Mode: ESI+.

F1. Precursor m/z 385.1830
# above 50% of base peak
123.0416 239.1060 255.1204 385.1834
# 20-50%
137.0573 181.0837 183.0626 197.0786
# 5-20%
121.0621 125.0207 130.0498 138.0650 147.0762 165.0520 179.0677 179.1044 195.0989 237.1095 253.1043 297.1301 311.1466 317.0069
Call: Best ion formula, uncertain: C17H30NaO8+. Observed at 648 s.
Annotated peaks: 121.0621 C6H10NaO+; 123.0416 C5H8NaO2+; 125.0207 C4H6NaO3+; 137.0573 C6H10NaO2+; 165.0520 C7H10NaO3+; 179.0677 C8H12NaO3+; 179.1044 C9H16NaO2+; 181.0837 C8H14NaO3+; 183.0626 C7H12NaO4+; 195.0989 C9H16NaO3+; 197.0786 C8H14NaO4+; 237.1095 C11H18NaO4+; 253.1043 C11H18NaO5+; 255.1204 C11H20NaO5+; 297.1301 C13H22NaO6+ loss of C4H8O2; 311.1466 C14H24NaO6+ loss of C3H6O2; 385.1834 C17H30NaO8+ (precursor)

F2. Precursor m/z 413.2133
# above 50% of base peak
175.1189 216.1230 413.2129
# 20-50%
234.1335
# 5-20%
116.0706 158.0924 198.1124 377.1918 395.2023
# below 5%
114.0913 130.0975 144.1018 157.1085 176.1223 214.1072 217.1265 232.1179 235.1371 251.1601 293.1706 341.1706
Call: Ranked ion formulas (unconfirmed): C17H29N6O6+ (score 0.35, explains 91%). Fragments with one fitting formula: 158.0924 C6H12N3O2+, 116.0706 C5H10NO2+. Observed at 51 s.

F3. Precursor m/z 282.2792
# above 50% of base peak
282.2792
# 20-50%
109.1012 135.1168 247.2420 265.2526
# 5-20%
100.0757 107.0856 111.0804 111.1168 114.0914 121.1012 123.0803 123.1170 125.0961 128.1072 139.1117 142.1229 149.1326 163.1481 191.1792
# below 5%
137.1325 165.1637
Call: A weak lead: FA 18:1 amide, C18H35NO, [M+H]+. Observed at 494 s.
Annotated peaks: 100.0757 C5H10NO+; 107.0856 C8H11+; 109.1012 C8H13+; 111.0804 C7H11O+; 111.1168 C8H15+; 114.0914 C6H12NO+; 121.1012 C9H13+; 123.0803 C8H11O+; 123.1170 C9H15+; 125.0961 C8H13O+; 128.1072 C7H14NO+; 135.1168 C10H15+; 137.1325 C10H17+; 139.1117 C9H15O+; 142.1229 C8H16NO+; 149.1326 C11H17+; 165.1637 C12H21+; 247.2420 C18H31+ loss of H2O + NH3; 265.2526 C18H33O+ loss of NH3; 282.2792 C18H36NO+ (precursor)

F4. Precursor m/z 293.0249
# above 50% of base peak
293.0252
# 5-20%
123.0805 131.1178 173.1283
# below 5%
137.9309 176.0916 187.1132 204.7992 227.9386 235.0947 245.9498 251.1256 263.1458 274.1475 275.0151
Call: Precursor loses H2O to 275.0151. Observed at 125 s.

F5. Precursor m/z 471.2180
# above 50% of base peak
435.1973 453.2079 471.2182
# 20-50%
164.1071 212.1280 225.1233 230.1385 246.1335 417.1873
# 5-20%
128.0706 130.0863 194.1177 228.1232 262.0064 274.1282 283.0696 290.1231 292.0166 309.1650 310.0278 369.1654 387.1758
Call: Tentatively O=C(O)C(CCCCNCC(=O)C(O)C(O)C(O)CO)NCC(=O)C(O)C(O)C(O)CO or a related isomer (C18H34N2O12, [M+H]+). Observed at 119 s.
Possible structures for C18H34N2O12 [M+H]+ (probability): O=C(O)C(CCCCNCC(=O)C(O)C(O)C(O)CO)NCC(=O)C(O)C(O)C(O)CO 33%; NC(CCCCNCC(=O)C(O)C(OC1OC(CO)C(O)C(O)C1O)C(O)CO)C(=O)O 10%; NC(CCCCNCC1(O)OCC(O)C(OC2OC(CO)C(O)C(O)C2O)C1O)C(=O)O 3%; other 54%
Annotated peaks: 128.0706 C6H10NO2+; 130.0863 C6H12NO2+; 164.1071 C10H14NO+; 194.1177 C11H16NO2+; 212.1280 C11H18NO3+; 225.1233 C11H17N2O3+; 228.1232 C11H18NO4+; 230.1385 C11H20NO4+; 246.1335 C11H20NO5+; 274.1282 C12H20NO6+; 290.1231 C12H20NO7+; 309.1650 C12H25N2O7+; 369.1654 C17H25N2O7+; 387.1758 C17H27N2O8+ loss of CH8O4; 417.1873 C18H29N2O9+ loss of 3 H2O; 435.1973 C18H31N2O10+ loss of 2 H2O; 453.2079 C18H33N2O11+ loss of H2O; 471.2182 C18H35N2O12+ (precursor)

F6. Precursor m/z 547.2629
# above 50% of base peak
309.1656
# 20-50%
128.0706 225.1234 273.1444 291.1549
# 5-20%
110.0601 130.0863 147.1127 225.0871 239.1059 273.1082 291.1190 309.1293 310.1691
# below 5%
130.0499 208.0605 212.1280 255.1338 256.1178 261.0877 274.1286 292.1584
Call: Fragments with one fitting formula: 147.1127 C6H15N2O2+, 130.0863 C6H12NO2+, 128.0706 C6H10NO2+, 110.0601 C6H8NO+. Observed at 66 s.

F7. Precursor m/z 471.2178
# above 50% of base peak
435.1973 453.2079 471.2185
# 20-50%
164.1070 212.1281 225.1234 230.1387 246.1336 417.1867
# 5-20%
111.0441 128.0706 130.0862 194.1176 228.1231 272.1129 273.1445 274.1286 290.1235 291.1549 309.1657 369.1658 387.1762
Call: Tentatively O=C(O)C(CCCCNCC(=O)C(O)C(O)C(O)CO)NCC(=O)C(O)C(O)C(O)CO or a related isomer (C18H34N2O12, [M+H]+). Observed at 54 s.
Possible structures for C18H34N2O12 [M+H]+ (probability): O=C(O)C(CCCCNCC(=O)C(O)C(O)C(O)CO)NCC(=O)C(O)C(O)C(O)CO 33%; NC(CCCCNCC(=O)C(O)C(OC1OC(CO)C(O)C(O)C1O)C(O)CO)C(=O)O 10%; NC(CCCCNCC1(O)OCC(O)C(OC2OC(CO)C(O)C(O)C2O)C1O)C(=O)O 3%; other 54%
Annotated peaks: 111.0441 C6H7O2+; 128.0706 C6H10NO2+; 130.0862 C6H12NO2+; 164.1070 C10H14NO+; 194.1176 C11H16NO2+; 212.1281 C11H18NO3+; 225.1234 C11H17N2O3+; 228.1231 C11H18NO4+; 230.1387 C11H20NO4+; 246.1336 C11H20NO5+; 273.1445 C12H21N2O5+; 274.1286 C12H20NO6+; 290.1235 C12H20NO7+; 291.1549 C12H23N2O6+; 309.1657 C12H25N2O7+; 369.1658 C17H25N2O7+; 387.1762 C17H27N2O8+ loss of CH8O4; 417.1867 C18H29N2O9+ loss of 3 H2O; 435.1973 C18H31N2O10+ loss of 2 H2O; 453.2079 C18H33N2O11+ loss of H2O; 471.2185 C18H35N2O12+ (precursor)

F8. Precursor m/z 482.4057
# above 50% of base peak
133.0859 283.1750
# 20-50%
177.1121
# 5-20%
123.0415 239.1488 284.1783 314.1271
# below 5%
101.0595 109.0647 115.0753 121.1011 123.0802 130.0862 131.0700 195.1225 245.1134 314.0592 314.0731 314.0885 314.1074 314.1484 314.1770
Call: Ion C25H56NO7+, likely [M+NH4]+ of C25H52O7; structure open. Observed at 482 s.
Possible structures for C25H52O7 [M+NH4]+ (probability): CCCCCCCCCCCCCOCCOCCOCCOCCOCCOCCO 24%; CCCCCCCCCCCC(C)OCCOCCOCCOCCOCCOCCO (in silico) 8%; other 68%
Annotated peaks: 195.1225 C8H19O5+; 239.1488 C10H23O6+; 283.1750 C12H27O7+

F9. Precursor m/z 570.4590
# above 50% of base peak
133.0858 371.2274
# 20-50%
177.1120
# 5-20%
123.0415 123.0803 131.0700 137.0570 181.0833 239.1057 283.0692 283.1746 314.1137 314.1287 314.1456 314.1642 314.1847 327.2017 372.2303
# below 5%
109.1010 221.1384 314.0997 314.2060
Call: Ion C29H64NO9+, likely [M+NH4]+ of C29H60O9; structure open. Observed at 480 s.
Possible structures for C29H60O9 [M+NH4]+ (probability): CCCCCCCCCCCC(C)OCCOCCOCCOCCOCCOCCOCCOCCO 27%; CCCCCCCCCCCCCOCCOCCOCCOCCOCCOCCOCCOCCO 18%; other 55%
Annotated peaks: 123.0803 C8H11O+; 131.0700 C6H11O3+; 133.0858 C6H13O3+; 177.1120 C8H17O4+; 221.1384 C10H21O5+; 283.1746 C12H27O7+; 327.2017 C14H31O8+; 371.2274 C16H35O9+

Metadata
Source: Mus musculus
Acquired on: Q Exactive
Preparation in this study: Culture extracted with methanol-water (1:1), fractionated by C18 reversed-phase chromatography; fractions analysed on Q Exactive, ESI positive, C18 column, sulfadimethoxine internal standard.
Study design: Primary mouse neuronal cultures were fractionated by C18 reversed-phase chromatography and the collected fractions analysed by untargeted LC-MS/MS.
This injection: extract: methanol-water (1:1), C18 fractions; method: Q Exactive, C18 reverse phase, ESI positive, data-dependent MS/MS; material: primary neuronal culture
Title: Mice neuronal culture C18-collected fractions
Keywords: Mice neuronal cultures
